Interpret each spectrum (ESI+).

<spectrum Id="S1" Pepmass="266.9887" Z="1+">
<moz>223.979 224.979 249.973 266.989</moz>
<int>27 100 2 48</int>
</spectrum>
Reads as inorganic or metal-containing ion. Estimated probability 0.80. Eluted at 4850 s.

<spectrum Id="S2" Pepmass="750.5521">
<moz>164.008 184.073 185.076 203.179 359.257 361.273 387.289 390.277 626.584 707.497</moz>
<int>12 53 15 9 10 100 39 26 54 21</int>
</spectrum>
Unknown. Eluted at 4943 s.

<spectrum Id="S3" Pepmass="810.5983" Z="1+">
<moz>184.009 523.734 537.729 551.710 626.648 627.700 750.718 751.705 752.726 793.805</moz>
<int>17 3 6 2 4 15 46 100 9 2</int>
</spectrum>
Ion formula probably C46H85NO8P+. This scan alone may not settle the call. Much of the strong signal is not assigned to this ion. Eluted at 4947 s.

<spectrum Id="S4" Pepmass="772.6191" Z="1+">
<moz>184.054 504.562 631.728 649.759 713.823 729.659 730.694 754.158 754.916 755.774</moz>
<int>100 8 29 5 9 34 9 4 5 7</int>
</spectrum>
Ion formula probably C44H87NO7P+. Eluted at 4988 s.

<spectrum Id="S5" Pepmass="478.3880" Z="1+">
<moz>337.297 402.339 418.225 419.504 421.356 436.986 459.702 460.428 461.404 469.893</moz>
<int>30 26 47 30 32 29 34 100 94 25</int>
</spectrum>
Ion formula probably C29H52NO4+. Much of the strong signal is not assigned to this ion. Eluted at 5045 s.

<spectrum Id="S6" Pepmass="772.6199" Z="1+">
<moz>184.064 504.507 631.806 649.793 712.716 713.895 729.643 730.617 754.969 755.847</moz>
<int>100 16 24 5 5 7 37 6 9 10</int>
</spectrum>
A weak lead: PC 36:0, C44H88NO8P, [M+H-H2O]+. Estimated probability 0.56. Eluted at 5068 s.

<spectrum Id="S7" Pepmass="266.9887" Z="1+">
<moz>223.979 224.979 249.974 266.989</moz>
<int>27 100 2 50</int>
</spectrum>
Reads as inorganic or metal-containing ion. Estimated probability 0.80. Eluted at 5158 s.

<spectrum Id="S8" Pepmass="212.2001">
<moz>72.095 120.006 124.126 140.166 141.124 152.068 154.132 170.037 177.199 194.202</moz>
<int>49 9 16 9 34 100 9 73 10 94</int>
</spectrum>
Ion formula probably C13H26NO+. Much of the strong signal is not assigned to this ion. Eluted at 5164 s.

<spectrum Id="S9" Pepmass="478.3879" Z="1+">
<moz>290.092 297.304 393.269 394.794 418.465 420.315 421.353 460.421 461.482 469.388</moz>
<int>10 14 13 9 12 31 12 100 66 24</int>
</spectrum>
Ion formula probably C29H52NO4+. Much of the strong signal is not assigned to this ion. Eluted at 5169 s.

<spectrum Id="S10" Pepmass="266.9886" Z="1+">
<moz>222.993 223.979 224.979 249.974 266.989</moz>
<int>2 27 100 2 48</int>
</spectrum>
Reads as inorganic or metal-containing ion. Estimated probability 0.80. Eluted at 5220 s.

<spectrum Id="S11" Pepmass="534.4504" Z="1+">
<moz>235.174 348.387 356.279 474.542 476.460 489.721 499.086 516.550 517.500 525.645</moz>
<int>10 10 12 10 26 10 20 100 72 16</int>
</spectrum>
Ion formula probably C33H60NO4+. Much of the strong signal is not assigned to this ion. Eluted at 5242 s.

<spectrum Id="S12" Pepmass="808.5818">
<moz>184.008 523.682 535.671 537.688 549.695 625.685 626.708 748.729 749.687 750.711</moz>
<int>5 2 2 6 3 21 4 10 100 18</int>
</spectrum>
Ion formula probably C44H84NNaO8P+. This ion alone may not settle the call. Much of the strong signal is not assigned to this ion. Eluted at 5353 s.

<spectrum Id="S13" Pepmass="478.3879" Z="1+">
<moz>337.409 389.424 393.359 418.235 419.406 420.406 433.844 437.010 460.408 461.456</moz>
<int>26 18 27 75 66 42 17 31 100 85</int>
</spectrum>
Ion formula probably C29H52NO4+. Much of the strong signal is not assigned to this ion. Eluted at 5356 s.

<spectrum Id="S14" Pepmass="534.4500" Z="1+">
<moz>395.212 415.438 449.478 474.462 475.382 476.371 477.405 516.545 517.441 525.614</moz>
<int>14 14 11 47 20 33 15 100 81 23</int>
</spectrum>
Ion formula probably C33H60NO4+. This scan alone may not settle the call. Much of the strong signal is not assigned to this ion. Eluted at 5365 s.

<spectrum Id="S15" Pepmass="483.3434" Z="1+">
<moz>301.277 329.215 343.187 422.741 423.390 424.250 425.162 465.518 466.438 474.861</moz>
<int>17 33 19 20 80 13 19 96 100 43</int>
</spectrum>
Ion formula probably C29H48NaO4+. This ion alone may not settle the call. Much of the strong signal is not assigned to this ion. Eluted at 5384 s.

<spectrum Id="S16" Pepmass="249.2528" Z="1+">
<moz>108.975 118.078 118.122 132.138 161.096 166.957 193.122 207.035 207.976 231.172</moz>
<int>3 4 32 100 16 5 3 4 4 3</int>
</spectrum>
Low-mass fragments fit 132.138 C7H18NO+, 118.122 C6H16NO+. Eluted at 5405 s.

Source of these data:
Species: Papio anubis
MS platform: LTQ Orbitrap Velos (Thermo Scientific)
Material: fetal cardiac tissue
Dataset: MetaboLights MTBLS426 - GNPS Sexual dimorphism in the fetal cardiac response to maternal nutrient restriction.
Tags: Papio anubis
Repository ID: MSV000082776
